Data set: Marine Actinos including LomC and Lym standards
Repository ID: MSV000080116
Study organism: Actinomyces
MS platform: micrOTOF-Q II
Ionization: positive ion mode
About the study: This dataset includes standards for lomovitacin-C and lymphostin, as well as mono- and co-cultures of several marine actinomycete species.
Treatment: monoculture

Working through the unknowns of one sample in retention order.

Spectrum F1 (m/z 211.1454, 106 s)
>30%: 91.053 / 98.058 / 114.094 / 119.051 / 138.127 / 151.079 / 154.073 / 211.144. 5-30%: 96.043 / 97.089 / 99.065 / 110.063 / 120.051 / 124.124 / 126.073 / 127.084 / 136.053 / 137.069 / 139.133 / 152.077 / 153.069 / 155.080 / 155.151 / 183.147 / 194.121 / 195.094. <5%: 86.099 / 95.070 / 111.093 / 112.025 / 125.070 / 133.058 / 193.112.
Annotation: [M+H]+ of C11H18N2O2; a weak lead is Cyclo(proline-leucine), CC(C)CC1NC(=O)C2CCCN2C1=O or something close to it. Class: Carboxylic acids and derivatives. (p = 0.58).
Assigned peaks: 91.053: C7H7+ loss of C4H12N2O2 | 96.043: C5H6NO+ loss of C6H13NO | 119.051: C8H7O+ loss of C3H12N2O | 125.070: C6H9N2O+ loss of C5H10O | 138.127: C9H16N+ loss of C2H3NO2 | 211.144: C11H19N2O2+ precursor
Chance of each structure for C11H18N2O2 [M+H]+: Cyclo(proline-leucine), CC(C)CC1NC(=O)C2CCCN2C1=O, p=58% | not listed, p=42%

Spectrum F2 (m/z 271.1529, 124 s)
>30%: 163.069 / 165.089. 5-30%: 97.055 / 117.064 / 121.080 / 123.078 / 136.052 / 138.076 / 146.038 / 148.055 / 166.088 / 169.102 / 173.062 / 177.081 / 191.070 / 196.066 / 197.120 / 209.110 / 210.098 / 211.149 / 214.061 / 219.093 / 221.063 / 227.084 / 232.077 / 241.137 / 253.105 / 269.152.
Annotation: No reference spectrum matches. No formula scored well.

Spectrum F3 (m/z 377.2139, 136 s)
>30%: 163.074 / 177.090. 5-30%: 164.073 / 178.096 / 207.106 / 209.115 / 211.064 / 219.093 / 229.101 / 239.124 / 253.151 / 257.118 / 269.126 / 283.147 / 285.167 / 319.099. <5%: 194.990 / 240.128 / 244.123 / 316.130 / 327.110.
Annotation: Likely COCN(CO)c1nc(N(COC)COC)nc(N(COC)COC)n1 (C14H28N6O6, [M+H]+). Class: Organonitrogen compounds. (p = 0.84).
Assigned peaks: 164.073: C9H10NO2+ | 239.124: C8H19N2O6+ loss of C6H10N4 | 253.151: C8H21N4O5+ loss of C6H8N2O | 269.126: C11H17N4O4+ loss of C3H12N2O2 | 285.167: C11H21N6O3+ loss of C3H8O3
Chance of each structure for C14H28N6O6 [M+H]+: COCN(CO)c1nc(N(COC)COC)nc(N(COC)COC)n1, p=84% | COCN(COC)c1nc(N(COC)COC)nc(N(COC)OC)n1, p=3% | not listed, p=13%

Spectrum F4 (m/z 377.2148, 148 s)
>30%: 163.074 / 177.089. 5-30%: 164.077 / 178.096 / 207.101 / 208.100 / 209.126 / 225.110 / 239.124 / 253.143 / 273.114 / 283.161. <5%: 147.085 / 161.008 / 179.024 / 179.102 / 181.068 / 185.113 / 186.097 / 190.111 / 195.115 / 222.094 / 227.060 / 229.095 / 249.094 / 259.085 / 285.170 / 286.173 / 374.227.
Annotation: Likely COCN(CO)c1nc(N(COC)COC)nc(N(COC)COC)n1 (C14H28N6O6, [M+H]+). Class: Organonitrogen compounds. (p = 0.83).
Assigned peaks: 239.124: C8H19N2O6+ loss of C6H10N4 | 283.161: C9H23N4O6+ loss of C5H6N2 | 285.170: C11H21N6O3+ loss of C3H8O3
Chance of each structure for C14H28N6O6 [M+H]+: COCN(CO)c1nc(N(COC)COC)nc(N(COC)COC)n1, p=83% | COCN(COC)c1nc(N(COC)COC)nc(N(COC)OC)n1, p=3% | not listed, p=14%

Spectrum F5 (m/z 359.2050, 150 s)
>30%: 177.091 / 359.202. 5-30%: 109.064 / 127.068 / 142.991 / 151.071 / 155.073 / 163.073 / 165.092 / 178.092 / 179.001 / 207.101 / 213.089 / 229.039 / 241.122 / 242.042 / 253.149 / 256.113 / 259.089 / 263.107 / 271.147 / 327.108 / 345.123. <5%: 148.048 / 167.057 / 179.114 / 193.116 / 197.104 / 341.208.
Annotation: [M+H-H2O]+ of C14H28N6O6; a weak lead is COCN(CO)c1nc(N(COC)COC)nc(N(COC)COC)n1 or something close to it. A better scan would help confirm this. (p = 0.69).
Assigned peaks: 109.064: C7H9O+ | 165.092: C10H13O2+ loss of C4H14N6O3 | 197.104: C8H13N4O2+ loss of C6H14N2O3 | 241.122: C12H13N6+ loss of C2H14O5 | 253.149: C8H21N4O5+ loss of C6H6N2 | 359.202: C14H27N6O5+ precursor
Chance of each structure for C14H28N6O6 [M+H-H2O]+: COCN(CO)c1nc(N(COC)COC)nc(N(COC)COC)n1, p=27% | not listed, p=73%

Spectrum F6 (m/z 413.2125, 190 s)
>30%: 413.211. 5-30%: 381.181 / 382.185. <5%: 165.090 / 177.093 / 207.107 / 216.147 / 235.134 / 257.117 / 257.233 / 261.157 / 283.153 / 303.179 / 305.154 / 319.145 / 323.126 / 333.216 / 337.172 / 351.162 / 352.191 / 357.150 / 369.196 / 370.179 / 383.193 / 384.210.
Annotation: Ion formula probably C15H30N6NaO6+. Another ion of the same compound would help confirm this. (p = 0.80).
Assigned peaks: 207.107: C6H15N4O4+ | 257.233: C13H29N4O+ loss of C2HN2NaO5 | 333.216: C14H29N4O5+ loss of CHN2NaO | 351.162: C14H24N4NaO5+ loss of CH6N2O | 357.150: C11H22N6NaO6+ loss of C4H8 | 413.211: C15H30N6NaO6+ precursor

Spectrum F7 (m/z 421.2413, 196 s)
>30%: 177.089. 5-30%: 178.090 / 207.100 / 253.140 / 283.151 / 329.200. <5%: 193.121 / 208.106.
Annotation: Likely COCOCN(COC)c1nc(N(COC)COC)nc(N(COC)COC)n1 (C16H32N6O7, [M+H]+). Class: Organonitrogen compounds. (p = 0.75).
Assigned peaks: 253.140: C9H21N2O6+ loss of C7H12N4O | 329.200: C11H29N4O7+ loss of C5H4N2
Chance of each structure for C16H32N6O7 [M+H]+: COCOCN(COC)c1nc(N(COC)COC)nc(N(COC)COC)n1, p=75% | not listed, p=25%

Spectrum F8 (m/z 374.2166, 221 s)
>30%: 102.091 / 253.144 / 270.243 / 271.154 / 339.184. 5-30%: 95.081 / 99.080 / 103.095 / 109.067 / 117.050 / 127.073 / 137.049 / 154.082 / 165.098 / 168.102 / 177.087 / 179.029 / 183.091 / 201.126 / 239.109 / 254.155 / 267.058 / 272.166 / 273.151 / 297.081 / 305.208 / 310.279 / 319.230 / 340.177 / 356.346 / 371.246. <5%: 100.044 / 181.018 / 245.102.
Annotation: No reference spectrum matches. Candidate ion formulas, none certain: C18H32NO7+ 0.10.

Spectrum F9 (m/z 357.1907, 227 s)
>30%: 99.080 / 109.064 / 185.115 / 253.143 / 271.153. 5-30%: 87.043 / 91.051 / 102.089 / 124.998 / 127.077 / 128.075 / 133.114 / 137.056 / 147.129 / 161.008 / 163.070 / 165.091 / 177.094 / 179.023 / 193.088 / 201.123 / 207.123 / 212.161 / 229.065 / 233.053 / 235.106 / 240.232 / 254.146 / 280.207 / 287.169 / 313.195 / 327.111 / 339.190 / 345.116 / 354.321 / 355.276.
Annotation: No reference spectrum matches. No formula scored well. Low-mass fragments fit 127.077 C7H11O2+, 87.043 C4H7O2+.

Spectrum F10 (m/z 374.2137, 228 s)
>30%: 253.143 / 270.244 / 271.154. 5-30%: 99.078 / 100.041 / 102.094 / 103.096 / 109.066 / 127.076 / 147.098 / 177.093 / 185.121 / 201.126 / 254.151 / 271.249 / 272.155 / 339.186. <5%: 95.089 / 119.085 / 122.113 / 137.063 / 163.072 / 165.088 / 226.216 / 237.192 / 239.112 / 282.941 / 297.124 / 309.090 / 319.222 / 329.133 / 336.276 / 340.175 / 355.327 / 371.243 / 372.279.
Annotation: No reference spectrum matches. Candidate ion formulas, none certain: C17H32N3O4S+ 0.08. Low-mass fragments fit 103.096 C3H11N4+, 100.041 C4H6NO2+.

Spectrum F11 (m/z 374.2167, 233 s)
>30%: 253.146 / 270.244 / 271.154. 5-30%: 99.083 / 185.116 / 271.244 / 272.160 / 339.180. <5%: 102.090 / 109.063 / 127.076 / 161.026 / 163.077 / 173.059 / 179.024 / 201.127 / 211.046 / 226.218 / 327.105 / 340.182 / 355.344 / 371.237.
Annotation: Ion formula probably C18H32NO7+. (p = 0.66).
Assigned peaks: 127.076: C7H11O2+ | 185.116: C10H17O3+ loss of C8H15NO4 | 271.154: C14H23O5+ loss of C4H9NO2 | 339.180: C18H27O6+ loss of H2O + NH3

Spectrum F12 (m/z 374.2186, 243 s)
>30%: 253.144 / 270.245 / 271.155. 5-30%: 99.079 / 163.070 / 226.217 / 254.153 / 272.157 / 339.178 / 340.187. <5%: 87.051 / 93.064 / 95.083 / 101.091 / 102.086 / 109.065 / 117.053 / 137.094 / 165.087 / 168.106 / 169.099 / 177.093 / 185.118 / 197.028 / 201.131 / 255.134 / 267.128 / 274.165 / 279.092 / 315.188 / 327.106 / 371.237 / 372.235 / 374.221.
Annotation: Ion formula probably C18H32NO7+. (p = 0.66).
Assigned peaks: 99.079: C6H11O+ | 117.053: C5H9O3+ | 226.217: C14H28NO+ loss of C4H4O6 | 253.144: C14H21O4+ loss of C4H11NO3 | 254.153: C17H20NO+ loss of CH12O6 | 271.155: C14H23O5+ loss of C4H9NO2 | 339.178: C18H27O6+ loss of H2O + NH3 | 374.221: C18H32NO7+ precursor

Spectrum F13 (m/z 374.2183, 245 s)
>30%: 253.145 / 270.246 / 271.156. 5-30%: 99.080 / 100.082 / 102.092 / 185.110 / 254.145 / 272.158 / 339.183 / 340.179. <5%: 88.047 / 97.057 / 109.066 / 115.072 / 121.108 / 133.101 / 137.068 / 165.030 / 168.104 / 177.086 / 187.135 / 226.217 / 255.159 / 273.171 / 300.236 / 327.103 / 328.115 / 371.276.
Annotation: Ion formula probably C18H32NO7+. (p = 0.66).
Assigned peaks: 99.080: C6H11O+ | 253.145: C14H21O4+ loss of C4H11NO3 | 255.159: C14H23O4+ loss of C4H9NO3 | 271.156: C14H23O5+ loss of C4H9NO2 | 339.183: C18H27O6+ loss of H2O + NH3 | 340.179: C17H26NO6+ loss of CH6O

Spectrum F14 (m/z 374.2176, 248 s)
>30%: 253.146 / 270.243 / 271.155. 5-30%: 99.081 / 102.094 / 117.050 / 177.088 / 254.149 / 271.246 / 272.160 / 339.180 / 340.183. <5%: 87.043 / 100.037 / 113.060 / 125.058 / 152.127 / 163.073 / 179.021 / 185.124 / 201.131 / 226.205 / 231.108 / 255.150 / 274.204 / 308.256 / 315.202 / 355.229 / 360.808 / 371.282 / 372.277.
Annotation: Ion formula probably C18H32NO7+. (p = 0.66).
Assigned peaks: 99.081: C6H11O+ | 271.155: C14H23O5+ loss of C4H9NO2 | 339.180: C18H27O6+ loss of H2O + NH3

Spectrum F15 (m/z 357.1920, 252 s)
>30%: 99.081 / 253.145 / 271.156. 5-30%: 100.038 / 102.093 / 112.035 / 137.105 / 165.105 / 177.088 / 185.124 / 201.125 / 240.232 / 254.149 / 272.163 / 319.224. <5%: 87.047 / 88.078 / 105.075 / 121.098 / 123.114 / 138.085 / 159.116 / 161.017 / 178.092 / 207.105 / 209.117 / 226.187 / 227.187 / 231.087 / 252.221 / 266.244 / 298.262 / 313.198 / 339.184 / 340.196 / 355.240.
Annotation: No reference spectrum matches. Candidate ion formulas, none certain: C17H30N2O4P+ 0.09.
